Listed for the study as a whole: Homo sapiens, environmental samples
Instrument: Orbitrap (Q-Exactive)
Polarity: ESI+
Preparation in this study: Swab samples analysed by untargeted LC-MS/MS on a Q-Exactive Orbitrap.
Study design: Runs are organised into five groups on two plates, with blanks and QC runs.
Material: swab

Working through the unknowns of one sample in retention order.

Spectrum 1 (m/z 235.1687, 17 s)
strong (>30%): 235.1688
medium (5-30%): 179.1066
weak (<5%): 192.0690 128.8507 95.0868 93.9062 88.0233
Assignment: [M+H]+ of C15H22O2; best candidate, uncertain: 3,5-Ditert-butyl-4-hydroxybenzaldehyde, CC(C)(C)c1cc(C=O)cc(C(C)(C)C)c1O. Estimated probability 0.63.
Structure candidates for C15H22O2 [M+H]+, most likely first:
- 3,5-Ditert-butyl-4-hydroxybenzaldehyde, CC(C)(C)c1cc(C=O)cc(C(C)(C)C)c1O: 63%
- none of these: 37%

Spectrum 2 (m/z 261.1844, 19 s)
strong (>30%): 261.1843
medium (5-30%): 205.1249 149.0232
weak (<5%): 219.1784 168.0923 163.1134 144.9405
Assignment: Ion formula probably C17H25O2+. This scan alone may not settle the call.

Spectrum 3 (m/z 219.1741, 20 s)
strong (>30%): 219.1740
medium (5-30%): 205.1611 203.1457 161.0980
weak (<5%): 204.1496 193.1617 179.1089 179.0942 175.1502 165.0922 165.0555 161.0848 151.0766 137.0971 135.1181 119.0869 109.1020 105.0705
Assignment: Ion formula probably C15H23O+.

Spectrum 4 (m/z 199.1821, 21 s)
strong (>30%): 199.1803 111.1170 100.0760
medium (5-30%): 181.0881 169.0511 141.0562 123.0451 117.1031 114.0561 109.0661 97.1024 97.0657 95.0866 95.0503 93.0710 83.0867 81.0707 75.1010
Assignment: Reads as inorganic or metal-containing ion. This scan alone may not settle the call. Estimated probability 0.54.

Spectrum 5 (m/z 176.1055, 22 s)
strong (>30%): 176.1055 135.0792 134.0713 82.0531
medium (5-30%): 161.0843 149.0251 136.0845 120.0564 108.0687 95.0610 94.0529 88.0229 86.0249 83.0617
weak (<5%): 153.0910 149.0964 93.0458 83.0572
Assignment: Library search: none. No confident formula. By mass alone: 134.0713 C7H8N3+.

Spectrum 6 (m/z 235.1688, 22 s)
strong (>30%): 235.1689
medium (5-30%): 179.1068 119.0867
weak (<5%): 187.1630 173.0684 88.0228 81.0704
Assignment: Fragments: 179.1068 C11H15O2+, 81.0704 C6H9+. Ion C15H23O2+, likely [M+H]+ of C15H22O2; structure open. Estimated probability 0.73.
Structure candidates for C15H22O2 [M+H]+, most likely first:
- 2,2,4,4,5,7-hexamethyl-3H-chromen-6-ol, Cc1cc2c(c(C)c1O)C(C)(C)CC(C)(C)O2: 19%
- none of these: 81%

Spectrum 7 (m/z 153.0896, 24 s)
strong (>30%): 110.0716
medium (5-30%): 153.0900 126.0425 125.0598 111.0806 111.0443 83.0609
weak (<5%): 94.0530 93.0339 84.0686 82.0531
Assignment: Assigned ions: 125.0598 C7H9O2+, 111.0806 C7H11O+, 111.0443 C6H7O2+. Ion C9H13O2+, likely [M+H]+ of C9H12O2; structure open.

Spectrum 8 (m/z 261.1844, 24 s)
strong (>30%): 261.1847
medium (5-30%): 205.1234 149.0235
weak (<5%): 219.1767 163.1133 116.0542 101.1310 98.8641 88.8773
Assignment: Ion formula probably C17H25O2+. This scan alone may not settle the call.

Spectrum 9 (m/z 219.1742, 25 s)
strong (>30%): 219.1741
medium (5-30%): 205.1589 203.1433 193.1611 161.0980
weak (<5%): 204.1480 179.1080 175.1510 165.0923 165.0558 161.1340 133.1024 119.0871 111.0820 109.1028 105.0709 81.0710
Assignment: Ion formula probably C15H23O+.

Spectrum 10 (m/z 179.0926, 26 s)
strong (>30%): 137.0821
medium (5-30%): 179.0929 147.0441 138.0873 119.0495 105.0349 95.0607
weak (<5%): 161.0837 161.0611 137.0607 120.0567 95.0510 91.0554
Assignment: Peaks explained: 137.0821 C6H9N4+, 95.0607 C5H7N2+. Ion formula probably C8H11N4O+. Estimated probability 0.80.

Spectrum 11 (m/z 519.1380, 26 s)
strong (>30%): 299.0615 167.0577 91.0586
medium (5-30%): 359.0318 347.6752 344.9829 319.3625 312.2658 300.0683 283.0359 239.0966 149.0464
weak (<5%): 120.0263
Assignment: Reads as siloxane background ion. Estimated probability 0.95.

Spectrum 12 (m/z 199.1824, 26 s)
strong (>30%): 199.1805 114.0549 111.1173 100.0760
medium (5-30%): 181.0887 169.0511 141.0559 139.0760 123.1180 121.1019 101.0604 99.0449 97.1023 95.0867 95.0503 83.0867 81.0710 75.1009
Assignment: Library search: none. No confident formula. By mass alone: 111.1173 C8H15+, 100.0760 C5H10NO+.

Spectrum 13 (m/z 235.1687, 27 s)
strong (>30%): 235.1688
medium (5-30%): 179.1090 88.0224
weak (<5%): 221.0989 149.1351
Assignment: Composition C15H23O2+; not identified further. This scan alone may not settle the call.

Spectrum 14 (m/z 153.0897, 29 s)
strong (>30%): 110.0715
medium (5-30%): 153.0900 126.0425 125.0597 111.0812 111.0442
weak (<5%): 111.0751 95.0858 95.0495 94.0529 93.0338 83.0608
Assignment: Ion C9H13O2+, likely [M+H]+ of C9H12O2; structure open.

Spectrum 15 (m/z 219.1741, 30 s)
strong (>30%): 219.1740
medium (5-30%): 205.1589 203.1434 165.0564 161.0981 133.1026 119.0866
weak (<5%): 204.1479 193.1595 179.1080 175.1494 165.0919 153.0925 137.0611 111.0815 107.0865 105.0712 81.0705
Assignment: Ion formula probably C15H23O+.

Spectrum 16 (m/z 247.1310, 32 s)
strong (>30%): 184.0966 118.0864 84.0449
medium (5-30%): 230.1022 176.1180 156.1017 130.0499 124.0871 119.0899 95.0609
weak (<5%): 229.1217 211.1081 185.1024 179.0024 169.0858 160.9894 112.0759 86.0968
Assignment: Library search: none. No confident formula. By mass alone: 124.0871 C6H10N3+, 95.0609 C5H7N2+, 84.0449 C4H6NO+. Possible markers: 84.0449 (glutamate or glutamine fragment).

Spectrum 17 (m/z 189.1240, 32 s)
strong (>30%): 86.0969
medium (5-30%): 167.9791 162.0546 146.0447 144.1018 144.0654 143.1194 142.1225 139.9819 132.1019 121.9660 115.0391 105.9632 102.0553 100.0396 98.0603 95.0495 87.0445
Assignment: Ion C8H17N2O3+, likely [M+H]+ of C8H16N2O3; structure open. Class: Carboxylic acids and derivatives. This scan alone may not settle the call. Estimated probability 0.89.
Structure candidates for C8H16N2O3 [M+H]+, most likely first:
- Gly-Leu, CC(C)CC(NC(=O)CN)C(=O)O: 29%
- none of these: 71%

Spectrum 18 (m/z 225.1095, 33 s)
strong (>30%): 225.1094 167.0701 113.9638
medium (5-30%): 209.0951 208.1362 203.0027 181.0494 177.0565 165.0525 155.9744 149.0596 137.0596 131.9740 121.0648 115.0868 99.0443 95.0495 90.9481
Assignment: Fragment formulas: 165.0525 C7H10NaO3+, 137.0596 C8H9O2+, 121.0648 C8H9O+. Ion formula probably C10H18NaO4+.

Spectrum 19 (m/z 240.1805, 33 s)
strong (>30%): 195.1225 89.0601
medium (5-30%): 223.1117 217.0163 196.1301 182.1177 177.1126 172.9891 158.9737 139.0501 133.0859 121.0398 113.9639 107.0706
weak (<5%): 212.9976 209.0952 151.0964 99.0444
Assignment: [M+NH4]+ of C10H22O5, probably 3,6,9,12-Tetraoxatetradecan-1-ol, CCOCCOCCOCCOCCO. Class: Organooxygen compounds. This scan alone may not settle the call. Estimated probability 0.72.
Structure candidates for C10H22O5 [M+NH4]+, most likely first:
- 3,6,9,12-Tetraoxatetradecan-1-ol, CCOCCOCCOCCOCCO: 72%
- none of these: 28%

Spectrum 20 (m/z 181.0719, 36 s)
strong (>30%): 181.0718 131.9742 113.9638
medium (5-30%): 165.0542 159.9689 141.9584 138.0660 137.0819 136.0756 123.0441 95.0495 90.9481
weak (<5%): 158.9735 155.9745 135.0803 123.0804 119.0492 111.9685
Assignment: Ion formula probably C7H9N4O2+. Much of the strong signal is not assigned to this ion.

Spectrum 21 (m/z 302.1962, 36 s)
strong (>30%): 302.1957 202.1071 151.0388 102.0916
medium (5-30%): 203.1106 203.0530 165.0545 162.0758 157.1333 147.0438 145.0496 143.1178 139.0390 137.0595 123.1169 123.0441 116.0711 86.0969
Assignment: Main product ions: 202.1071 C9H16NO4+, 162.0758 C6H12NO4+, 151.0388 C8H7O3+, 123.0441 C7H7O2+, 102.0916 C5H12NO+, 86.0969 C5H12N+. Ion formula probably C15H28NO5+. Estimated probability 0.66.
Structure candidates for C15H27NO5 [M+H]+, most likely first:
- CC1(C)CC(O)CC(C)(C)N1CCOC(=O)CCC(=O)O: 41%
- CC1(C)CC(OC(=O)CCC(=O)O)CC(C)(C)N1CCO: 8%
- none of these: 51%

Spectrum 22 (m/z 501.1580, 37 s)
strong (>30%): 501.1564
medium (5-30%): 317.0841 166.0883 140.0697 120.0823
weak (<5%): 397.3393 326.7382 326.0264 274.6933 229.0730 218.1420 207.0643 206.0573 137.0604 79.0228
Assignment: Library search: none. Candidate ion formulas, none certain: C25H24F3N4O2S+ (score 0.18, explains 86%). By mass alone: 137.0604 C8H9O2+.

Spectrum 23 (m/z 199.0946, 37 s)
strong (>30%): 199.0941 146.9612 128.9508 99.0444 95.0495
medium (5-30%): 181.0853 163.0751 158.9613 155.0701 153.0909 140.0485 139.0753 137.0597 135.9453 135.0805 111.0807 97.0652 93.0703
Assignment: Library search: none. No confident formula. Losses from the precursor: H2O to 181.0853. By mass alone: 155.0701 C8H11O3+, 135.0805 C9H11O+.

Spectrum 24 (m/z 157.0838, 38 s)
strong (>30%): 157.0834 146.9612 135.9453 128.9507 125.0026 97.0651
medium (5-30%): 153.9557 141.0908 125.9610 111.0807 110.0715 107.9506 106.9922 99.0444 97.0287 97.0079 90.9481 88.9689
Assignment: Ion formula probably C6H14NaO3+. This spectrum alone may not be enough to confirm it. Much of the strong signal is not assigned to this ion.

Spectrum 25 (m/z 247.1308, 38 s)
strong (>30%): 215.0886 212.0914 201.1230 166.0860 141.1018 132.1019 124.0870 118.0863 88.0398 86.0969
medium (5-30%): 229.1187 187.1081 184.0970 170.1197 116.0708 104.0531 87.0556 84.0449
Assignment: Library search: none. No confident formula. By mass alone: 132.1019 C6H14NO2+, 124.0870 C6H10N3+, 118.0863 C5H12NO2+, 88.0398 C3H6NO2+, 86.0969 C5H12N+. Possible markers: 86.0969 (leucine or isoleucine immonium).
